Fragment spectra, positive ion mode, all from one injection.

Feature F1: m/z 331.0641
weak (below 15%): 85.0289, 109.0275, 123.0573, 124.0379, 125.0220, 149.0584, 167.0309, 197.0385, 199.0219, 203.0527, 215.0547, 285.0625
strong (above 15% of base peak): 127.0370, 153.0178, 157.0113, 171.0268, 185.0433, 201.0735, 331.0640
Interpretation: Mass differences fit C5H8O4 to 199.0219. Low-mass fragments fit 85.0289 C4H5O2+. Eluted at 25 s.

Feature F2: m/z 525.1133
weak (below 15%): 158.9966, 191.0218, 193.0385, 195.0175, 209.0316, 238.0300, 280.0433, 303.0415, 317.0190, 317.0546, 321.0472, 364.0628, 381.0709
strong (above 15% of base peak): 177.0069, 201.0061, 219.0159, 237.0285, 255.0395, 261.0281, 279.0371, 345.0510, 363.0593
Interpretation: Mass differences fit C6H10O5 to 363.0593, C12H20O10 to 201.0061. Eluted at 41 s.

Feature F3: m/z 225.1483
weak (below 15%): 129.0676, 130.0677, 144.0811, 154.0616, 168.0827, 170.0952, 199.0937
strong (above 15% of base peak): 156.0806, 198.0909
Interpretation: Ion formula probably C13H21O3+. This ion alone may not settle the call. Much of the strong signal is not assigned to this ion. Eluted at 190 s.

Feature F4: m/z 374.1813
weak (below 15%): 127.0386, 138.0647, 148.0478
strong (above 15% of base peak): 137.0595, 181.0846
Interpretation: Ion formula probably C18H24N5O4+. Estimated probability 0.53. Eluted at 195 s.
Peak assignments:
m/z 181.0846 C10H13O3+
m/z 137.0595 C8H9O2+
m/z 127.0386 C6H7O3+
Candidates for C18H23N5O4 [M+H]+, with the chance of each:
COc1cc(COc2cncc(NC3=NCCCN3)n2)cc(OC)c1OC (11%)
COc1cc(COc2cnc(NC3=NCC(C)N3)cn2)cc(OC)c1OC (4%)
none of these (85%)

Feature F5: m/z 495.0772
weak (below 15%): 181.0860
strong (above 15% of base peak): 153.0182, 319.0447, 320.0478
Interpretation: Tentatively Myricetin 3-glucuronide, O=C(O)C1OC(Oc2c(-c3cc(O)c(O)c(O)c3)oc3cc(O)cc(O)c3c2=O)C(O)C(O)C1O or a related isomer (C21H18O14, [M+H]+). Estimated probability 0.63. Eluted at 212 s.
Peak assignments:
m/z 319.0447 C15H11O8+
m/z 181.0860 C10H13O3+
m/z 153.0182 C7H5O4+
Candidates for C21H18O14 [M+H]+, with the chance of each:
Myricetin 3-glucuronide, O=C(O)C1OC(Oc2c(-c3cc(O)c(O)c(O)c3)oc3cc(O)cc(O)c3c2=O)C(O)C(O)C1O (63%)
none of these (37%)

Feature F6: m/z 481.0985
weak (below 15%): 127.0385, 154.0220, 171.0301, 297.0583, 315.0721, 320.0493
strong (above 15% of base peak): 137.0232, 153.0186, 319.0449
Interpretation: Tentatively Myricetin-3-O-galactoside, O=c1c(OC2OC(CO)C(O)C(O)C2O)c(-c2cc(O)c(O)c(O)c2)oc2cc(O)cc(O)c12 or a related isomer (C21H20O13, [M+H]+). Likely class: Flavonoids. Estimated probability 0.56. Eluted at 216 s.
Peak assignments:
m/z 319.0449 C15H11O8+
m/z 297.0583 C13H13O8+
m/z 153.0186 C7H5O4+
m/z 137.0232 C7H5O3+
m/z 127.0385 C6H7O3+
Candidates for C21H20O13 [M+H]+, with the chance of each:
Myricetin-3-O-galactoside, O=c1c(OC2OC(CO)C(O)C(O)C2O)c(-c2cc(O)c(O)c(O)c2)oc2cc(O)cc(O)c12 (14%)
myricetin 7-O-glucopyranoside, O=c1c(O)c(-c2cc(O)c(O)c(O)c2)oc2cc(OC3OC(CO)C(O)C(O)C3O)cc(O)c12 (6%)
none of these (80%)

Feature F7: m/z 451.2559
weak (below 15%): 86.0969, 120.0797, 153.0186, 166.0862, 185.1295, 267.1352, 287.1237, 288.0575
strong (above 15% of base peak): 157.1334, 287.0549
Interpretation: Low-mass fragments fit 157.1334 C8H17N2O+, 120.0797 C8H10N+, 86.0969 C5H12N+. Eluted at 229 s.

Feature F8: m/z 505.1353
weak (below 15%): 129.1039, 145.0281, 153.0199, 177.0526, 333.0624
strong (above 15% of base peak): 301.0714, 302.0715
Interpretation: Ion formula probably C24H25O12+. Estimated probability 0.51. Eluted at 231 s.
Peak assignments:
m/z 301.0714 C16H13O6+
m/z 145.0281 C9H5O2+
Candidates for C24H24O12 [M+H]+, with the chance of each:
COc1ccc(-c2oc3cc(OC4OC(COC(C)=O)C(O)C(O)C4O)cc(O)c3c(=O)c2O)cc1 (22%)
Rhamnocitrin 3-(6''-acetylglucoside), COc1cc(O)c2c(=O)c(OC3OC(COC(C)=O)C(O)C(O)C3O)c(-c3ccc(O)cc3)oc2c1 (7%)
COc1cc(OC2OC(COC(C)=O)C(O)C(O)C2O)c2c(-c3ccc(O)c(O)c3)cc(=O)oc2c1 (3%)
none of these (68%)

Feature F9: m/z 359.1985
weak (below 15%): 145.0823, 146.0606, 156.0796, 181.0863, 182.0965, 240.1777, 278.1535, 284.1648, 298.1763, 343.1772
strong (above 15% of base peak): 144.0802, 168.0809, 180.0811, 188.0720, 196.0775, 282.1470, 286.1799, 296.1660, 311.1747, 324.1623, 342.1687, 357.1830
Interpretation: Likely formula C20H26N2O4 ([M+H]+, ion C20H27N2O4+). Estimated probability 0.86. Eluted at 257 s.
Peak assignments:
m/z 343.1772 C20H25NO4+•
m/z 342.1687 C20H24NO4+
m/z 311.1747 C19H23N2O2+
m/z 286.1799 C18H24NO2+
m/z 284.1648 C18H22NO2+
m/z 282.1470 C18H20NO2+
m/z 278.1535 C19H20NO+
m/z 182.0965 C13H12N+
m/z 180.0811 C13H10N+
m/z 168.0809 C12H10N+
m/z 156.0796 C11H10N+
m/z 146.0606 C9H8NO+
m/z 144.0802 C10H10N+
Candidates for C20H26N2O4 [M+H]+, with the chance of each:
O=C(O)CCCCCCCC1NC(C(=O)O)Cc2c1[nH]c1ccccc21 (in silico) (15%)
none of these (85%)

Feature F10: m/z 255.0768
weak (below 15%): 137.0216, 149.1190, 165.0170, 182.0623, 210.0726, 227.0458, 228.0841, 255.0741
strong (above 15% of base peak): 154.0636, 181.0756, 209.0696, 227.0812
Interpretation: Mass differences fit CO to 227.0812, CH2O2 to 209.0696, C2H2O3 to 181.0756. Ranked ion formulas (unconfirmed): C14H11N2O3+ (score 0.96, explains 48%). If right, neutral C14H10N2O3, [M+H]+. Assuming C14H11N2O3+: fragment formulas: 227.0812 C13H11N2O2+, 209.0696 C13H9N2O+, 181.0756 C12H9N2+. Eluted at 303 s.

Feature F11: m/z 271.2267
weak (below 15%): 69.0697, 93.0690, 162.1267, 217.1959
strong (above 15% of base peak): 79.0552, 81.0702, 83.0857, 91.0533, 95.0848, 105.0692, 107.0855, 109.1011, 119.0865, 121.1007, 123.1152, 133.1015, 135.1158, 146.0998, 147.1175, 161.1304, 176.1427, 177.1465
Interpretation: Likely formula C16H30O3 ([M+H]+, ion C16H31O3+). Estimated probability 0.71. Eluted at 320 s.
Peak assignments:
m/z 135.1158 C10H15+
m/z 133.1015 C10H13+
m/z 121.1007 C9H13+
m/z 109.1011 C8H13+
m/z 107.0855 C8H11+
m/z 105.0692 C8H9+
m/z 95.0848 C7H11+
m/z 93.0690 C7H9+
m/z 91.0533 C7H7+
m/z 83.0857 C6H11+
m/z 81.0702 C6H9+
m/z 69.0697 C5H9+

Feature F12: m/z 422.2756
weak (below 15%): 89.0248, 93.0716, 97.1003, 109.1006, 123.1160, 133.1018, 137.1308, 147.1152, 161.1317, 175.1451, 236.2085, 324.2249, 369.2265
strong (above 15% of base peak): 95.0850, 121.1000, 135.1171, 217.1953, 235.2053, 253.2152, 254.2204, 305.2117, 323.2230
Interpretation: Ion formula probably C20H40NO8+. This ion alone may not settle the call. Estimated probability 0.74. Eluted at 324 s.
Peak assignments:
m/z 369.2265 C20H33O6+
m/z 305.2117 C19H29O3+
m/z 253.2152 C16H29O2+
m/z 217.1953 C16H25+
m/z 161.1317 C12H17+
m/z 135.1171 C10H15+
m/z 123.1160 C9H15+
m/z 121.1000 C9H13+
m/z 109.1006 C8H13+
m/z 97.1003 C7H13+
m/z 95.0850 C7H11+

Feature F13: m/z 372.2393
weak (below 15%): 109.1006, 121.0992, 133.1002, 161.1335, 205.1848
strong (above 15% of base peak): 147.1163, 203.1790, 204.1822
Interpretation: Ion formula probably C19H34NO6+. Estimated probability 0.81. Eluted at 336 s.
Peak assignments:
m/z 203.1790 C15H23+
m/z 147.1163 C11H15+
m/z 133.1002 C10H13+
m/z 109.1006 C8H13+

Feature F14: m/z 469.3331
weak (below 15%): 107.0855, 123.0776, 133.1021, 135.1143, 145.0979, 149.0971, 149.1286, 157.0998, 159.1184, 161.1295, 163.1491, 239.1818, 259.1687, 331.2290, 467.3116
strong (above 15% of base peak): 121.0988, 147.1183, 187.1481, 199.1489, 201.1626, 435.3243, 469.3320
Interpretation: Ion formula C30H45O4+; adduct and structure open. Eluted at 454 s.

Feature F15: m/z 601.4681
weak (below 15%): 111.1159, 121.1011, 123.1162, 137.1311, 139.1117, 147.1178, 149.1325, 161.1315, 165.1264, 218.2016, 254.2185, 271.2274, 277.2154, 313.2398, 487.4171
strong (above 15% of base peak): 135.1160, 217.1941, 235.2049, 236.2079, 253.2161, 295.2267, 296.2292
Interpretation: Low-mass fragments fit 161.1315 C12H17+, 149.1325 C11H17+, 139.1117 C9H15O+, 135.1160 C10H15+, 123.1162 C9H15+, 121.1011 C9H13+, 111.1159 C8H15+. Eluted at 480 s.

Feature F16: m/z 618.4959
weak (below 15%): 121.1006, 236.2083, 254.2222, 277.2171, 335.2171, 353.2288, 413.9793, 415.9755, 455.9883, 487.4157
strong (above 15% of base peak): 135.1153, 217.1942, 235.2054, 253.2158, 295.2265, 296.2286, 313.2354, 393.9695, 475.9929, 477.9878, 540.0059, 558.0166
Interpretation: Low-mass fragments fit 121.1006 C9H13+. Eluted at 481 s.

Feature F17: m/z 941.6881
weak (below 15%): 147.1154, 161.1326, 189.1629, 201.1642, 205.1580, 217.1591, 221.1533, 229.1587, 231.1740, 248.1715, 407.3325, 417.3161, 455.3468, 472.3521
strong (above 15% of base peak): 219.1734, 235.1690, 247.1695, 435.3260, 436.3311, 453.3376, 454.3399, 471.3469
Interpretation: Ion formula probably C60H93O8+. Estimated probability 0.59. Eluted at 482 s.
Peak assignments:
m/z 471.3469 C30H47O4+
m/z 435.3260 C30H43O2+
m/z 417.3161 C30H41O+
m/z 247.1695 C16H23O2+
m/z 235.1690 C15H23O2+
m/z 231.1740 C16H23O+
m/z 229.1587 C16H21O+
m/z 221.1533 C14H21O2+
m/z 219.1734 C15H23O+
m/z 217.1591 C15H21O+
m/z 205.1580 C14H21O+
m/z 201.1642 C15H21+
m/z 189.1629 C14H21+
m/z 161.1326 C12H17+
m/z 147.1154 C11H15+

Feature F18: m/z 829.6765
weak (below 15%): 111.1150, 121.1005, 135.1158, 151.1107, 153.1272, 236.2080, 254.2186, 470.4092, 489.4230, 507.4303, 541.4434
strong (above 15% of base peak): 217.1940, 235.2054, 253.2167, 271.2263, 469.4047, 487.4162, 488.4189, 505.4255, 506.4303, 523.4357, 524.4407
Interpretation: Ion formula probably C48H93O10+. Eluted at 522 s.

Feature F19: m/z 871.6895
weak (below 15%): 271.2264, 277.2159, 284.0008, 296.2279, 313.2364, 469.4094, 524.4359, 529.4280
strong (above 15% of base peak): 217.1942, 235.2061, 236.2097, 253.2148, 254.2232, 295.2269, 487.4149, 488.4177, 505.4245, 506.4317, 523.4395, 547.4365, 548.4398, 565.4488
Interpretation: Tentatively the lipid PE 44:3 (C49H92NO8P, [M+NH4]+). Estimated probability 0.56. Eluted at 556 s.
Peak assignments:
m/z 565.4488 C33H62N2O3P+
m/z 547.4365 C34H59O5+
m/z 506.4317 C28H61NO4P+
m/z 487.4149 C32H55O3+
m/z 313.2364 C18H33O4+
m/z 295.2269 C18H31O3+
m/z 277.2159 C18H29O2+
m/z 271.2264 C16H31O3+
m/z 253.2148 C16H29O2+
m/z 235.2061 C16H27O+
m/z 217.1942 C16H25+

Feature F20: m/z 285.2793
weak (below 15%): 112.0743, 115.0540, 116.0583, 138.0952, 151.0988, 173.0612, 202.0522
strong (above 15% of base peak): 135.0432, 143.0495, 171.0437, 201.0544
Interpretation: Ion formula probably C18H37O2+. Much of the strong signal is not assigned to this ion. Eluted at 573 s.

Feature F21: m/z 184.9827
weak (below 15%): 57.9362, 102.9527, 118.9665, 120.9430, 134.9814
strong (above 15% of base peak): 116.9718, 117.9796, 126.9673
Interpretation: Likely inorganic or metal-containing ion. Estimated probability 0.80. Eluted at 771 s.

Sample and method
Source given for the study: food metagenome
Instrument: maXis
Preparation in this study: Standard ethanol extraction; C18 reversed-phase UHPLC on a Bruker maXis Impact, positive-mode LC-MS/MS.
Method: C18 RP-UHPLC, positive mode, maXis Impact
Extract: ethanol
Project: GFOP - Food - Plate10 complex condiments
